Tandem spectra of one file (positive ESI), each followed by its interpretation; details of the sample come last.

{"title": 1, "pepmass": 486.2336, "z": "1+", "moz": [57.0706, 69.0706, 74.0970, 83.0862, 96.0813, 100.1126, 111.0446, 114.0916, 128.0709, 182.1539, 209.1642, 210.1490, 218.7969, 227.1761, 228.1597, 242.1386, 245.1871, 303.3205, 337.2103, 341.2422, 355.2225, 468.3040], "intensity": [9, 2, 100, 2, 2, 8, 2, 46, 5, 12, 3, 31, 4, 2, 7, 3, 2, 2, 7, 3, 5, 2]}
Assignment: Best ion formula, uncertain: C23H36NO10+. This spectrum alone may not be enough to confirm it. tR 4.4 min.

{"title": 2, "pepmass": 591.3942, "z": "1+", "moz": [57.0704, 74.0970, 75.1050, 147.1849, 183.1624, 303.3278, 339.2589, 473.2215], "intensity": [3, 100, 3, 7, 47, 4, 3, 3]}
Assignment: Formula candidates: C40H51N2O2+ (score 0.16, explains 65%). By mass alone: 74.0970 C4H12N+. tR 11.1 min.

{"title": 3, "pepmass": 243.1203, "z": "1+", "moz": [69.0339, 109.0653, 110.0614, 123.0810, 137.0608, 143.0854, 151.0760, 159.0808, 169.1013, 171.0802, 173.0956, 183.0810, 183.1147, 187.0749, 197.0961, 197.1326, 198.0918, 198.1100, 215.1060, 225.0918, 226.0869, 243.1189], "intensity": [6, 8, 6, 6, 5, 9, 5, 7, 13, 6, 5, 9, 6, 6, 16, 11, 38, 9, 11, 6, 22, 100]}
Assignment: By mass alone: 169.1013 C13H13+. tR 2.6 min.

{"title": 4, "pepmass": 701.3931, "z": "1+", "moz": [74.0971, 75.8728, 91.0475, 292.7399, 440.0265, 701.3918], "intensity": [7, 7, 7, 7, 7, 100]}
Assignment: Composition C30H62NaO16+; not identified further. Another ion of the same compound would help confirm this. tR 4.2 min.

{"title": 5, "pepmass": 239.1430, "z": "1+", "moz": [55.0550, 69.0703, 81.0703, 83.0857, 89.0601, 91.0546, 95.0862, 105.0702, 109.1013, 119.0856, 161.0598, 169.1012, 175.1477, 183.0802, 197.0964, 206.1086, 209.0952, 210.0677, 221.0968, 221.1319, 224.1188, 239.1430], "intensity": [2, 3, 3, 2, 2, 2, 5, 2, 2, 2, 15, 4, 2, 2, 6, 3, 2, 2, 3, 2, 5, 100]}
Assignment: Best ion formula, uncertain: C17H19O+. tR 9.6 min.

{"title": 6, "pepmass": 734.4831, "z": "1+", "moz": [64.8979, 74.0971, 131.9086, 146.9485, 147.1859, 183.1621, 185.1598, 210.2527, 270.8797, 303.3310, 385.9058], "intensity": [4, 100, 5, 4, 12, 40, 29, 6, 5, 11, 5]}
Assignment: Formula candidates: C41H68NO10+ (score 0.12, explains 39%). By mass alone: 74.0971 C4H12N+. tR 8.9 min.

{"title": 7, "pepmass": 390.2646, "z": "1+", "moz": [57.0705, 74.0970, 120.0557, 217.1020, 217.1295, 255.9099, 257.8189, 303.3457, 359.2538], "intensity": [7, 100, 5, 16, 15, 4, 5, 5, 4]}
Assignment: Formula candidates: C23H36NO4+ (score 0.48, explains 41%). By mass alone: 74.0970 C4H12N+, 57.0705 C4H9+. tR 11.2 min.

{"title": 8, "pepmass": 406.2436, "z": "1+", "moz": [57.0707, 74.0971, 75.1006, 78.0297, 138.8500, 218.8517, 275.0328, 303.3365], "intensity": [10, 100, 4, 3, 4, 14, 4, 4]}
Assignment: Formula candidates: C19H36NO8+ (score 0.23, explains 37%). By mass alone: 74.0971 C4H12N+. tR 7.3 min.

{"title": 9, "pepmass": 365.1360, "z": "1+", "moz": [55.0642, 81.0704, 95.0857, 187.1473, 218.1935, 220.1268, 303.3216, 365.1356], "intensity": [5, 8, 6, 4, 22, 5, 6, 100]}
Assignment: By mass alone: 95.0857 C7H11+, 81.0704 C6H9+. tR 10.1 min.

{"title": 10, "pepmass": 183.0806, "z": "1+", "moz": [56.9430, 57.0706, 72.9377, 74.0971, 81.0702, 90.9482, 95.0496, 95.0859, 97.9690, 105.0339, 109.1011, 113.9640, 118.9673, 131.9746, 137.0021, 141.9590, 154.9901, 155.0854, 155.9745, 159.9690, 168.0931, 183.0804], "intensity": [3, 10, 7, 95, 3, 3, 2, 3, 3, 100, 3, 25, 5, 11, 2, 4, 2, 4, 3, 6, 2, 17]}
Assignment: C13H10O, seen as [M+H]+; assigned to Benzophenone, O=C(c1ccccc1)c1ccccc1. tR 9.1 min.

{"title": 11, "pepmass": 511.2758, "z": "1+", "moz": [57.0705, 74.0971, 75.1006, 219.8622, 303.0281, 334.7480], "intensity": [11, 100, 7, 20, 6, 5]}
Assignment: By mass alone: 74.0971 C4H12N+, 57.0705 C4H9+. tR 10.5 min.

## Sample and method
Source given for the study: environmental samples
MS platform: Q Exactive HF
Preparation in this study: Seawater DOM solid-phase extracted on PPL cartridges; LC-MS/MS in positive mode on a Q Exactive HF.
Sample: material: seawater dissolved organic matter; setting: incubation experiment E3; extract: PPL solid-phase extraction; method: LC-MS/MS positive mode, Q Exactive HF
Project: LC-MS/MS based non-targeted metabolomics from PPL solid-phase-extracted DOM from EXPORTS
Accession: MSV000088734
